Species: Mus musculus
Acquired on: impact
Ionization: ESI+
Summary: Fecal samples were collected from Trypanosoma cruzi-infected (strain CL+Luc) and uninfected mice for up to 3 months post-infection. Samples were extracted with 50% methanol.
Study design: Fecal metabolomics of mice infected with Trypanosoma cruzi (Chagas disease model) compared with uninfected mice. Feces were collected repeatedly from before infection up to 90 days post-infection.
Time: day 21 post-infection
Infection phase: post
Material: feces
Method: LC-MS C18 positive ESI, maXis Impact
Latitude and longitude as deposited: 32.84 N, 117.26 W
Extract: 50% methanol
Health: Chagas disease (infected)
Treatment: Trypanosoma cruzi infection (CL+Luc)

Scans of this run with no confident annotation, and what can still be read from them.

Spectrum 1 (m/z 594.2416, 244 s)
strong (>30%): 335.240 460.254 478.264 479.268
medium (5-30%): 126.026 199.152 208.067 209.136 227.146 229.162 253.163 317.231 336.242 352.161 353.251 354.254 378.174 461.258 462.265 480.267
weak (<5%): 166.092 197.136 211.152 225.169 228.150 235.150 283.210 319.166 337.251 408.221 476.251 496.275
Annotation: Ion C26H44NO10S2+, likely [M+H]+ of C26H43NO10S2; structure open.
Peak assignments: 496.275: C26H42NO6S+; 478.264: C22H40NO10+; 460.254: C22H38NO9+; 378.174: C20H28NO4S+; 317.231: C21H33S+; 253.163: C15H25OS+; 229.162: C13H25OS+; 227.146: C16H19O+; 209.136: C13H21S+; 199.152: C12H23S+
Chance of each structure for C26H43NO10S2 [M+H]+: 4% CC(CCC(=O)NCCS(=O)(=O)O)C1CCC2C3C(=O)CC4CC(OS(=O)(=O)O)CCC4(C)C3CC(O)C12C (in silico); 3% CC(CCC(=O)NCCS(=O)(=O)O)C1CCC2C3C(OS(=O)(=O)O)CC4CC(=O)CCC4(C)C3CC(O)C12C (in silico); 3% CC(CCC(=O)NCCS(=O)(=O)O)C1CCC2C3C(O)CC4CC(=O)CCC4(C)C3CC(OS(=O)(=O)O)C12C (in silico); 90% not listed

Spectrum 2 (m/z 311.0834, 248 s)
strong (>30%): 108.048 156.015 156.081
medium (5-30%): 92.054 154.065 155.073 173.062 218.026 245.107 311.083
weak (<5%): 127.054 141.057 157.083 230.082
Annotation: [M+H]+ of C12H14N4O4S, probably Sulfadimethoxine, COc1cc(NS(=O)(=O)c2ccc(N)cc2)nc(OC)n1. Likely class: Benzene and substituted derivatives.
Peak assignments: 311.083: C12H15N4O4S+ (precursor); 245.107: C12H13N4O2+; 218.026: C6H8N3O4S+ (piece *S(=O)(=O)Nc1cc(OC)nc(OC)n1); 156.081: C11H10N+; 108.048: C3H10NOS+; 92.054: C3H10NS+
Chance of each structure for C12H14N4O4S [M+H]+: 79% Sulfadimethoxine, COc1cc(NS(=O)(=O)c2ccc(N)cc2)nc(OC)n1; 9% sulphamoprine, COc1cc(OC)nc(NS(=O)(=O)c2ccc(N)cc2)n1; 5% Sulfadoxine, COc1ncnc(NS(=O)(=O)c2ccc(N)cc2)c1OC; 7% not listed

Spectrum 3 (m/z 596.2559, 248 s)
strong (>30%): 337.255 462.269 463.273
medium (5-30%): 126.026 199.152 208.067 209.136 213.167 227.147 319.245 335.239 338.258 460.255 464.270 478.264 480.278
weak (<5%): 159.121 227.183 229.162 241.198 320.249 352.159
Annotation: Tentatively 3-Sulfocholyltaurine, CC(CCC(=O)NCCS(=O)(=O)O)C1CCC2C3C(O)CC4CC(OS(=O)(=O)O)CCC4(C)C3CC(O)C12C or a related isomer (C26H45NO10S2, [M+H]+).
Peak assignments: 462.269: C22H40NO9+; 337.255: C24H33O+; 335.239: C24H31O+; 227.183: C14H27S+; 227.147: C13H23OS+; 213.167: C16H21+; 209.136: C13H21S+; 199.152: C12H23S+
Chance of each structure for C26H45NO10S2 [M+H]+: 40% 3-Sulfocholyltaurine, CC(CCC(=O)NCCS(=O)(=O)O)C1CCC2C3C(O)CC4CC(OS(=O)(=O)O)CCC4(C)C3CC(O)C12C; 13% CC(CCC(=O)NCCS(=O)(=O)O)C1CCC2C3C(OS(=O)(=O)O)CC4CC(O)CCC4(C)C3CC(O)C12C; 6% CC(CCC(=O)NCCS(=O)(=O)O)C1CCC2C3C(OS(=O)(=O)O)C(O)C4CC(O)CCC4(C)C3CCC12C; 41% not listed

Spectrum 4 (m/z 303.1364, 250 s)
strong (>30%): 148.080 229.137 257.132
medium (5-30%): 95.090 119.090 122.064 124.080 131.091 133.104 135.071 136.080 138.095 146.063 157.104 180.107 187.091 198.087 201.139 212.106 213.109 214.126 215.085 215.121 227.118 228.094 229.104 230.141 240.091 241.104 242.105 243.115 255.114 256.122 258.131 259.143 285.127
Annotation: The ion is C16H19N2O4+. This scan alone may not settle the call. Much of the strong signal is not assigned to this ion.

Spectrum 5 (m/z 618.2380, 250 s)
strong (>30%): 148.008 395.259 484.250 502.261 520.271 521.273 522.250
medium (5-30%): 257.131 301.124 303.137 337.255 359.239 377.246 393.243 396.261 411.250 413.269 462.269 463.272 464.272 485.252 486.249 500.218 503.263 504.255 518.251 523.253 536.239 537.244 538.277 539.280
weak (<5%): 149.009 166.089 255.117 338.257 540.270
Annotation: The ion is C26H45NNaO10S2+. Likely class: Steroids and steroid derivatives.
Peak assignments: 538.277: C26H43NaO10+•; 148.008: C4H6NO3S+

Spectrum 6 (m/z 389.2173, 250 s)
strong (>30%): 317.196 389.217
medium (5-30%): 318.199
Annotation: Ion C17H34NaO8+, likely [M+Na]+ of C17H34O8; structure open. This scan alone may not settle the call.
Chance of each structure for C17H34O8 [M+Na]+: 23% CCCCOCCOCCOCCOCCOCCOCCC(=O)O; 77% not listed

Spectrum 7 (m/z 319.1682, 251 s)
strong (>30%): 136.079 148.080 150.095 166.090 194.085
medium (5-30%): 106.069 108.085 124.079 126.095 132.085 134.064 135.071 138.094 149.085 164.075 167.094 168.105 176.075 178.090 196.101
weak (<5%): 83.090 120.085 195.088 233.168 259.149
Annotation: Tentative composition C17H23N2O4+. This scan alone may not settle the call. Much of the strong signal is not assigned to this ion.

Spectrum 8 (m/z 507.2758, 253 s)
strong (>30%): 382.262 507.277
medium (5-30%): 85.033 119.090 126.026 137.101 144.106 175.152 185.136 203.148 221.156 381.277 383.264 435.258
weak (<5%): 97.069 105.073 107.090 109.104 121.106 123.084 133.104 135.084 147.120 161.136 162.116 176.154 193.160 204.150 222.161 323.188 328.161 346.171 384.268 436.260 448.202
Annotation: Tentative composition C23H43N2O8S+.
Peak assignments: 507.277: C23H43N2O8S+ (precursor); 435.258: C20H39N2O6S+; 381.277: C21H37N2O4+; 346.171: C16H28NO5S+; 328.161: C16H26NO4S+; 323.188: C18H27O5+; 221.156: C14H21O2+; 203.148: C11H23OS+; 193.160: C13H21O+; 185.136: C11H21S+; 126.026: C5H6N2S+•; 119.090: C6H15S+

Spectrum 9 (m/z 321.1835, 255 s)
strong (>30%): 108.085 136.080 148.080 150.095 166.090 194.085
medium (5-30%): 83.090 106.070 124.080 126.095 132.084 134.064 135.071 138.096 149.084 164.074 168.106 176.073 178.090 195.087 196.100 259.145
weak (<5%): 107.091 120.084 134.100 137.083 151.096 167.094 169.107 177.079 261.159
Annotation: Tentative composition C17H25N2O4+. This spectrum alone may not be enough to confirm it. Much of the strong signal is not assigned to this ion.

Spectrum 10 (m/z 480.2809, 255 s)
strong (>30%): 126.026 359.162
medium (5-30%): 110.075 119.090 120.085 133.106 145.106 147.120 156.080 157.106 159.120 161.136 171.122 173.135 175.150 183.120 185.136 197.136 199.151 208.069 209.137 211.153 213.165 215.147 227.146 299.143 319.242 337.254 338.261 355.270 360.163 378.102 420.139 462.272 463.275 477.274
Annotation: Tentative composition C26H42NO5S+. Much of the strong signal is not assigned to this ion.

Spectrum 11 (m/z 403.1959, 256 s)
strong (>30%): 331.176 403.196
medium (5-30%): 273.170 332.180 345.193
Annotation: Ion C17H32NaO9+, likely [M+Na]+ of C17H32O9; structure open. Likely class: Carboxylic acids and derivatives.
Chance of each structure for C17H32O9 [M+Na]+: 21% C=CCOCCOCCOCCOCCOCCOCCOCC(=O)O; 13% C=COCCOCCOCCOCCOCCOCCOCCC(=O)O; 4% C=CC(=O)OCCOCCOCCOCCOCCOCCOCCO; 62% not listed

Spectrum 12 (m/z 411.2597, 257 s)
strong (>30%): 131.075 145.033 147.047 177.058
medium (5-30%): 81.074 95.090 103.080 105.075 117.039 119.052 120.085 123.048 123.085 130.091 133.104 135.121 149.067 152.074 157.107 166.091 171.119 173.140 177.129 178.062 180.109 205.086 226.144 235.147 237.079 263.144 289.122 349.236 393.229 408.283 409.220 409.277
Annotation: Tentative composition C19H39O9+. This ion alone may not settle the call. Much of the strong signal is not assigned to this ion.

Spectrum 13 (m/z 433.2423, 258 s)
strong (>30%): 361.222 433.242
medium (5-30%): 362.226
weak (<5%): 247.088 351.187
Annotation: Ion C19H38NaO9+, likely [M+Na]+ of C19H38O9; structure open. Likely class: Carboxylic acids and derivatives.
Chance of each structure for C19H38O9 [M+Na]+: 23% CCCCOCCOCCOCCOCCOCCOCCOCCC(=O)O; 77% not listed

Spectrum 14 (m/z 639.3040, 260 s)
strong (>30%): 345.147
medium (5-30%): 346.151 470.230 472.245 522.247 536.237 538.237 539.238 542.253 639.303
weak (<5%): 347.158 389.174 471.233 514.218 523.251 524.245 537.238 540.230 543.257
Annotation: Ion C33H43N4O9+, likely [M+H]+ of C33H42N4O9; structure open. Likely class: Tetrapyrroles and derivatives. This scan alone may not settle the call.
Peak assignments: 639.303: C33H43N4O9+ (precursor); 542.253: C28H36N3O8+; 538.237: C32H32N3O5+; 522.247: C25H36N3O9+; 472.245: C25H34N3O6+; 470.230: C25H32N3O6+; 345.147: C18H21N2O5+

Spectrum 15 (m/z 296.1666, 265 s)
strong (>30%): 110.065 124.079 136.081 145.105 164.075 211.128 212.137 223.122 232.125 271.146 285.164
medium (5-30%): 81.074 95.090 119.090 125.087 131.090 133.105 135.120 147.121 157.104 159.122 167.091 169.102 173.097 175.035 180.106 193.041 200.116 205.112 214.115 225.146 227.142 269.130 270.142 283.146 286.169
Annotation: Tentative composition C19H22NO2+. Much of the strong signal is not assigned to this ion.

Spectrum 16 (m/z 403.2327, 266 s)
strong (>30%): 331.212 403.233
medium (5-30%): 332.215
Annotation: Ion C18H36NaO8+, likely [M+Na]+ of C18H36O8; structure open.
Chance of each structure for C18H36O8 [M+Na]+: 30% CC(O)COC(C)COC(C)COC(C)COC(C)COCCC(=O)O; 12% CCC(C)COCCOCCOCCOCCOCCOCCC(=O)O; 3% CC(O)COC(C)COC(C)COC(C)COC(C)COC(C)C(=O)O (in silico); 55% not listed
